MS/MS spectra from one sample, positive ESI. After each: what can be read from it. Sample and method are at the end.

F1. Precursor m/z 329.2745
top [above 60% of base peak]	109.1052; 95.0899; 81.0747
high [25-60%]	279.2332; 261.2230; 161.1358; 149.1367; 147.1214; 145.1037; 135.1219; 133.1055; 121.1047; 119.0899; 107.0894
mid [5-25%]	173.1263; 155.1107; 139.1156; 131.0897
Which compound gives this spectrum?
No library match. No formula scored well. Observed at 398 s.

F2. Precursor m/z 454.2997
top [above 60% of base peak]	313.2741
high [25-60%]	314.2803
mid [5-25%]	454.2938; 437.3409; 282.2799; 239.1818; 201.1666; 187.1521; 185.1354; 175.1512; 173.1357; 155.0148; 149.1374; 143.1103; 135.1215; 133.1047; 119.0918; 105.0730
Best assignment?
Ion formula C21H45NO7P+; adduct and structure open. This scan alone may not settle the call. Observed at 399 s.

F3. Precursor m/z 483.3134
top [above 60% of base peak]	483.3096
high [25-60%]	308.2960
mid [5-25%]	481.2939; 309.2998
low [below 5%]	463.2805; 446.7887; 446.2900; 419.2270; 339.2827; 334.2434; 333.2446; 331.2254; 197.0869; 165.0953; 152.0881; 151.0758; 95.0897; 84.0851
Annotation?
Ion formula probably C28H44NaO5+. Another ion of the same compound would help confirm this. Observed at 400 s.

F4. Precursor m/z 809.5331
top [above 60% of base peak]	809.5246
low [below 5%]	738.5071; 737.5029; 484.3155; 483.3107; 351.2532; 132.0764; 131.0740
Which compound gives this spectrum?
Ion formula probably C39H78NaO15+. Another ion of the same compound would help confirm this. Observed at 400 s.

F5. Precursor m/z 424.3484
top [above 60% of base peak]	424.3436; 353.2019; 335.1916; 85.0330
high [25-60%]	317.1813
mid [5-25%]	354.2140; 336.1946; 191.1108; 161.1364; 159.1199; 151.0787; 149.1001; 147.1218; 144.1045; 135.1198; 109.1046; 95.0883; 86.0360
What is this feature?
Ion formula probably C25H46NO4+. Some main peaks are unassigned, so the spectrum may be mixed. Observed at 404 s.

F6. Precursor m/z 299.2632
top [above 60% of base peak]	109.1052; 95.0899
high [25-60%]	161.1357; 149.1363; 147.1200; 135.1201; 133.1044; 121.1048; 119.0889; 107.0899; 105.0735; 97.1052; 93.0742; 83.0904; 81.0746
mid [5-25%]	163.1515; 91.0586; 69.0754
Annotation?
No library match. No formula scored well. Observed at 410 s.

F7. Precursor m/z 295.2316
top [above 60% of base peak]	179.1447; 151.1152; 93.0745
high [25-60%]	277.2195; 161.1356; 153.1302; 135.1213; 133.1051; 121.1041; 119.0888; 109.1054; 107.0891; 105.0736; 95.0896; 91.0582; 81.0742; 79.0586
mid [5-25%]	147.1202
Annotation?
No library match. No formula scored well. Mass differences fit H2O to 277.2195. Observed at 412 s.

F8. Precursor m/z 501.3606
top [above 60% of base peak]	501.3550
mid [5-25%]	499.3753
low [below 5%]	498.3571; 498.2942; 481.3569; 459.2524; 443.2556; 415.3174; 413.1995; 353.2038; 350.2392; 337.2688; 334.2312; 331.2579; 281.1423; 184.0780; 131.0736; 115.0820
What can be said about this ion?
Ion formula probably C29H50NaO5+. Another ion of the same compound would help confirm this. Observed at 412 s.

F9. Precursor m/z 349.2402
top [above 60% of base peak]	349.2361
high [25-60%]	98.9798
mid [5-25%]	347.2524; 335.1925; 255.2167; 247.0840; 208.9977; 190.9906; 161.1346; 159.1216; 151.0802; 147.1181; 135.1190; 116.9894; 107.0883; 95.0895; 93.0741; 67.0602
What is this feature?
Ion formula probably C21H33O4+. This scan alone may not settle the call. Some main peaks are unassigned, so the spectrum may be mixed. Observed at 416 s.

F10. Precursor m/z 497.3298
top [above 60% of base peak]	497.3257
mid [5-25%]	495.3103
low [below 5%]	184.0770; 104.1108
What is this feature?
Ion formula probably C29H46NaO5+. This scan alone may not settle the call. Observed at 416 s.

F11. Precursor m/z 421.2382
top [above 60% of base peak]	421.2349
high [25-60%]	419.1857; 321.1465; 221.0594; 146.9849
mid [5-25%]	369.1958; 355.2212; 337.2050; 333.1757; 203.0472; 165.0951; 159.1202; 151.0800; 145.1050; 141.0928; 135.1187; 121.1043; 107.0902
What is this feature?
Ion formula probably C18H39NaO7P+. This scan alone may not settle the call. Observed at 417 s.

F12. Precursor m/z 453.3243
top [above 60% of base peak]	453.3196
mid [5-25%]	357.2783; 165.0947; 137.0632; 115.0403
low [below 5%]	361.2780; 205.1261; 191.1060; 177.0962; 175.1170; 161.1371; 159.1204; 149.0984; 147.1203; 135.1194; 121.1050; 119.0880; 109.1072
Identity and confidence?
Ion formula probably C24H46NaO6+. This scan alone may not settle the call. Observed at 418 s.

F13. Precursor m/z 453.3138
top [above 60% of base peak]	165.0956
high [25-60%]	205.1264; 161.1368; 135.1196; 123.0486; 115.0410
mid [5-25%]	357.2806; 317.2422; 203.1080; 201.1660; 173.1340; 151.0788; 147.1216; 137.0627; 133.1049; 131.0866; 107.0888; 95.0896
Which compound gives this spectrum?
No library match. No formula scored well. Observed at 419 s.

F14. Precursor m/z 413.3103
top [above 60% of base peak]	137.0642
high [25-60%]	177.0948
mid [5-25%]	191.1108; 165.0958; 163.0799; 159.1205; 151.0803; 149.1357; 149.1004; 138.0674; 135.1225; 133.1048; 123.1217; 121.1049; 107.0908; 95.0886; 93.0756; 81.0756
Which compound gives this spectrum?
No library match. Formula candidates: C24H45O3S+ (62% of fragment height). Observed at 420 s.

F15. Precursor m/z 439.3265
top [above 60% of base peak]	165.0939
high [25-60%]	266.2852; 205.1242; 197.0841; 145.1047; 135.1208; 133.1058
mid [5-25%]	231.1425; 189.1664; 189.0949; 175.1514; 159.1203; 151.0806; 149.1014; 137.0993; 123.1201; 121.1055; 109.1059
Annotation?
Ion formula probably C29H43O3+. Another ion of the same compound would help confirm this. Some main peaks are unassigned, so the spectrum may be mixed. Observed at 420 s.

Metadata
Sample origin: Mus musculus
MS platform: impact
Latitude and longitude as deposited: 32.84 N, 117.26 W
Infection phase: post
Method: LC-MS C18 positive ESI, maXis Impact
Health: healthy
Extract: 50% methanol
Treatment: uninfected control
Time: day 3 post-infection
Material: feces
